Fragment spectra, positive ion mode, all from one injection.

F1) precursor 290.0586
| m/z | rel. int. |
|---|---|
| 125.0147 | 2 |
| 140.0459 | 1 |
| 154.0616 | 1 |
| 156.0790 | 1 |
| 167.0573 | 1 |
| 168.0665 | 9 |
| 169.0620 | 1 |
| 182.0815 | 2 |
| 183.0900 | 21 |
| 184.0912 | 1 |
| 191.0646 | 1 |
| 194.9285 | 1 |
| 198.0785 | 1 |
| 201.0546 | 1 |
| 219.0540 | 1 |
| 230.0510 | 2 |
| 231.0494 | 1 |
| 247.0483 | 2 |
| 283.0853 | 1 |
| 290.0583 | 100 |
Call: Ion formula probably C13H12N3O3S+. Possibly formed in the source. Estimated probability 0.61. It comes off at 280 s.
Fragment ions: 156.0790: C11H10N+ (C2H2N2O3S lost); 168.0665: C11H8N2+•; 183.0900: C12H11N2+ (CHNO3S lost); 290.0583: precursor

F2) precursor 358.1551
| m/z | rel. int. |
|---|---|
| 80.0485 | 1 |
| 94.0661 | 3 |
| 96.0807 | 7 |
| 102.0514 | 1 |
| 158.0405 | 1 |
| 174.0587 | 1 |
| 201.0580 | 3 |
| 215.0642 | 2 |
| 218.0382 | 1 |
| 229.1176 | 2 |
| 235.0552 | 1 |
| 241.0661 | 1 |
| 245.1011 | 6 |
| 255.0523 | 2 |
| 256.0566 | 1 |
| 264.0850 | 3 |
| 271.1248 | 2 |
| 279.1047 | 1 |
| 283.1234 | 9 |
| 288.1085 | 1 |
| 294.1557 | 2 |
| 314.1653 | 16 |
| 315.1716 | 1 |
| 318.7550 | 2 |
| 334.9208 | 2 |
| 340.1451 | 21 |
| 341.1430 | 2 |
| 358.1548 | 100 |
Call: The ion is C19H21FN3O3+. Class: Quinolines and derivatives. Estimated probability 1.00. It comes off at 220 s.
Fragment ions: 80.0485: C5H6N+; 94.0661: C3H9FNO+; 96.0807: C6H10N+; 201.0580: C12H8FNO+•; 283.1234: C17H16FN2O+ (C2H5NO2 lost); 314.1653: C18H21FN3O+ (CO2 lost); 358.1548: precursor

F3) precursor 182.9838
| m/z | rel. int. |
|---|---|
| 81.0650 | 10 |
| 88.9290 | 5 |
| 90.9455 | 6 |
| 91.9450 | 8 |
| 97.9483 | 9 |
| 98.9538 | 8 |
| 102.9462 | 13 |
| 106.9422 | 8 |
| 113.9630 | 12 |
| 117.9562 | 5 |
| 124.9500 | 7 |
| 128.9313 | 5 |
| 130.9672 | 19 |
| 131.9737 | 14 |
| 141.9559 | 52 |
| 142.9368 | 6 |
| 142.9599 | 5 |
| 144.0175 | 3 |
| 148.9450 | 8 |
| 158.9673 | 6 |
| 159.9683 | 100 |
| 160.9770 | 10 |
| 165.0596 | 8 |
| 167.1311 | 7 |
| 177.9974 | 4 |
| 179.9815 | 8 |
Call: Reads as inorganic or metal-containing ion. Estimated probability 0.65. It comes off at 31 s.

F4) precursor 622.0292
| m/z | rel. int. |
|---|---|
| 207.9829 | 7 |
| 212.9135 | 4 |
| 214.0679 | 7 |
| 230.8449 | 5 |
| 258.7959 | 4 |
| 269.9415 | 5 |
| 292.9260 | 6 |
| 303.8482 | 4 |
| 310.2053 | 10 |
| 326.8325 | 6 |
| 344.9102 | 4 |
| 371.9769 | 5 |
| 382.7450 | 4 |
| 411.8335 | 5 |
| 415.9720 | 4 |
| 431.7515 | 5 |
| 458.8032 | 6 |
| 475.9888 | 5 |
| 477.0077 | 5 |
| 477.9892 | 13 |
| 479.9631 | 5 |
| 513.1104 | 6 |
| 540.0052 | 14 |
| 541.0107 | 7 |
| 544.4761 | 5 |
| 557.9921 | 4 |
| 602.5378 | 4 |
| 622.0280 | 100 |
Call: Unassigned. It comes off at 387 s.

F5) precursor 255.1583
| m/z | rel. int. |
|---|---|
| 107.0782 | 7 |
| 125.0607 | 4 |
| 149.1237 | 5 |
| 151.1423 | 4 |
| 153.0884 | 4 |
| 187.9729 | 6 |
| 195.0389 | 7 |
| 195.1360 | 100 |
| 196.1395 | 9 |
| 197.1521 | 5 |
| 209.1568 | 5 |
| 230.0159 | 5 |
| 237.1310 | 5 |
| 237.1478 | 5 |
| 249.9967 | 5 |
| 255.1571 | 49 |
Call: Ion C14H23O4+, likely [M+H]+ of C14H22O4; structure open. This scan alone may not settle the call. Estimated probability 0.85. It comes off at 359 s.
Fragment ions: 195.1360: C12H19O2+ (C2H4O2 lost); 197.1521: C12H21O2+ (C2H2O2 lost); 237.1478: C14H21O3+ (H2O lost); 255.1571: precursor

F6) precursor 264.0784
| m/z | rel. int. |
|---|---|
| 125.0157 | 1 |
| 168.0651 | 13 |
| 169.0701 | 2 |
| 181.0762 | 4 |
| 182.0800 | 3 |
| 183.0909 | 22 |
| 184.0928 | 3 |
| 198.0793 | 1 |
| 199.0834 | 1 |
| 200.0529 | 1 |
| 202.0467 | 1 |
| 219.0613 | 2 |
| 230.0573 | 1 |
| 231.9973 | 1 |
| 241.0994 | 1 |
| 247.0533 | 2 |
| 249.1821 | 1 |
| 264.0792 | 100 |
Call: Ion formula probably C12H14N3O2S+. This scan alone may not settle the call. It comes off at 276 s.

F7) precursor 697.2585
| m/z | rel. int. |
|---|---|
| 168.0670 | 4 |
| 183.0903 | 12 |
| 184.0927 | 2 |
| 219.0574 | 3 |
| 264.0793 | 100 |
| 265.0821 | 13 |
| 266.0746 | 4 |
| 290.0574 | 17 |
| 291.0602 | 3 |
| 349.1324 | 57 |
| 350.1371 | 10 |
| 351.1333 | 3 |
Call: [2M+H]+ of C16H20N4O3S; best candidate, uncertain: Torasemide, Cc1cccc(Nc2ccncc2S(=O)(=O)NC(=O)NC(C)C)c1. Another ion of the same compound would help confirm this. Estimated probability 0.65. It comes off at 280 s.
Fragment ions: 266.0746: C11H12N3O5+

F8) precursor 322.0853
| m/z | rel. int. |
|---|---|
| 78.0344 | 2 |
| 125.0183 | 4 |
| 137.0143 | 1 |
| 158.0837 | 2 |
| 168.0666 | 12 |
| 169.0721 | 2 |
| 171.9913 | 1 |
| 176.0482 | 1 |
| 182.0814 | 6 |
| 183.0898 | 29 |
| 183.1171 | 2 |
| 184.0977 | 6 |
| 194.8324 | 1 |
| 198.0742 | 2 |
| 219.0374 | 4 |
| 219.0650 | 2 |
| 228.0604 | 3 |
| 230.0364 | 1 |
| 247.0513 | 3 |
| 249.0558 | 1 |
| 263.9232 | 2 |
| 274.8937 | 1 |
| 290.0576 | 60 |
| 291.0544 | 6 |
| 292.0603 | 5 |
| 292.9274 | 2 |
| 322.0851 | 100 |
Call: Precursor loses CH4O to 290.0576. Ranked ion formulas (unconfirmed): C14H16N3O4S+ (60% of fragment height). It comes off at 242 s.

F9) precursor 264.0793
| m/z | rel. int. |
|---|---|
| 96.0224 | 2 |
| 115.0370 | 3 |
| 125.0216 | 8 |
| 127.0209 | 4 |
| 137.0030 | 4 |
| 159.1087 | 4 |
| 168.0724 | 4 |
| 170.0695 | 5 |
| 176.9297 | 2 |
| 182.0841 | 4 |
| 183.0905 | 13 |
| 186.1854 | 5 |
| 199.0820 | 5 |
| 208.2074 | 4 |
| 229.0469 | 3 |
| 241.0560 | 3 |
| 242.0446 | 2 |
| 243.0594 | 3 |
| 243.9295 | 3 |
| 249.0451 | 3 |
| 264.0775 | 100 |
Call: Ranked ion formulas (unconfirmed): C12H14N3O2S+ (39% of fragment height). It comes off at 204 s.

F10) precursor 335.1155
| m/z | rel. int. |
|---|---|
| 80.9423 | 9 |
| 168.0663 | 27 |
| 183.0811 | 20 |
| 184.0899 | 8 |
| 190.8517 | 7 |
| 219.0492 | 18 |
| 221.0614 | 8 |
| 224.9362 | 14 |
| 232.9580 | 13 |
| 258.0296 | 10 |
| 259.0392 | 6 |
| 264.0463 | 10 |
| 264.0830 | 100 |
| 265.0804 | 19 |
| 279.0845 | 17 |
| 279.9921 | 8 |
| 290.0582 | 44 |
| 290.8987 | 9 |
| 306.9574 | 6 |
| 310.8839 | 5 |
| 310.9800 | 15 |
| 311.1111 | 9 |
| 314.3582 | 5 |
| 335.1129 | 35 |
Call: Ion formula probably C15H19N4O3S+. This scan alone may not settle the call. It comes off at 256 s.

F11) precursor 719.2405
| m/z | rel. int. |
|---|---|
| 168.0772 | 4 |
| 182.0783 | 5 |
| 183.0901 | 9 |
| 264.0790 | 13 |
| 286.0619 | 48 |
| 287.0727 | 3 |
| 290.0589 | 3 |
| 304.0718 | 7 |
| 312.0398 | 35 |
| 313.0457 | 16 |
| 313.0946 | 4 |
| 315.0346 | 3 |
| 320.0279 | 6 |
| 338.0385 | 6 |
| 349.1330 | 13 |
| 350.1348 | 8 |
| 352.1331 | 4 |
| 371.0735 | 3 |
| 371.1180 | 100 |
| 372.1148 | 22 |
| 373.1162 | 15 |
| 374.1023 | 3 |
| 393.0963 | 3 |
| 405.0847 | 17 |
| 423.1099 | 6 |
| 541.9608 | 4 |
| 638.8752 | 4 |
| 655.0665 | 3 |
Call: [2M+Na]+ of C16H20N4O3S, probably Torasemide, Cc1cccc(Nc2ccncc2S(=O)(=O)NC(=O)NC(C)C)c1. Another ion of the same compound would help confirm this. Estimated probability 0.80. It comes off at 280 s.

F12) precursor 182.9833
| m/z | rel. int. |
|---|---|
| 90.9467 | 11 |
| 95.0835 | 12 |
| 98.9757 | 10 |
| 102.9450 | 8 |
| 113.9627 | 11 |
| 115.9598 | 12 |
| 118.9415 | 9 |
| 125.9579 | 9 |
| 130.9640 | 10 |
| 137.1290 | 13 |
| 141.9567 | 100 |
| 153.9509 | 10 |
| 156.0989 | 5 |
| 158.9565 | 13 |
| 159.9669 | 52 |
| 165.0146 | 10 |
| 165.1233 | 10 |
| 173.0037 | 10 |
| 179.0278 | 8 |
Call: Reads as inorganic or metal-containing ion. Estimated probability 0.65. It comes off at 145 s.

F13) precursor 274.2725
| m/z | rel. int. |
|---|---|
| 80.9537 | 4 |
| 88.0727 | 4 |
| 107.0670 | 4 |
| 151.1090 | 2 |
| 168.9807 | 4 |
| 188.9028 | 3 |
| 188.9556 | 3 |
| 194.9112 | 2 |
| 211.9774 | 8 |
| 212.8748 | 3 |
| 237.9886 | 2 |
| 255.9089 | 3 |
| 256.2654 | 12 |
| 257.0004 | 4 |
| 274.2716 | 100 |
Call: Ion formula probably C16H36NO2+. This scan alone may not settle the call. It comes off at 382 s.

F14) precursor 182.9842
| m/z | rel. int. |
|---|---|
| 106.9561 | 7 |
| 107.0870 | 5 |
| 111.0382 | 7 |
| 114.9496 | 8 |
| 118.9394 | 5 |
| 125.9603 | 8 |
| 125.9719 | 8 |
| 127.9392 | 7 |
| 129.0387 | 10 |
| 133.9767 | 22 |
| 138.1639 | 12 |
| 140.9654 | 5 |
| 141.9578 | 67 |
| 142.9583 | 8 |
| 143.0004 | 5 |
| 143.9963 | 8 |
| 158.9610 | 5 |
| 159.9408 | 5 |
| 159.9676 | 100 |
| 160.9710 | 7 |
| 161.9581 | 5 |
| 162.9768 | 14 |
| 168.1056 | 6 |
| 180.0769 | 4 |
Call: Reads as inorganic or metal-containing ion. Estimated probability 0.65. It comes off at 67 s.

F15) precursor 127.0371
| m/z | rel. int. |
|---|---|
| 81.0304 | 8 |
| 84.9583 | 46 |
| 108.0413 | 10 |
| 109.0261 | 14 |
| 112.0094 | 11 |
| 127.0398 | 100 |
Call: Precursor loses H2O to 109.0261, CH2O2 to 81.0304. It comes off at 53 s.

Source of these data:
MS platform: maXis
Study design: Standards and controls accompanying a study of the metabolome of Belizean sediment. The runs include pure compound standards, a resin blank and sediment extracts made with different solvents.
Run type: standard
Material: torsemide
Method: maXis
Study: Standards and Controls Relating to Belizean Sediment Metabolome Analysis
Tags: Sediment metabolome
Repository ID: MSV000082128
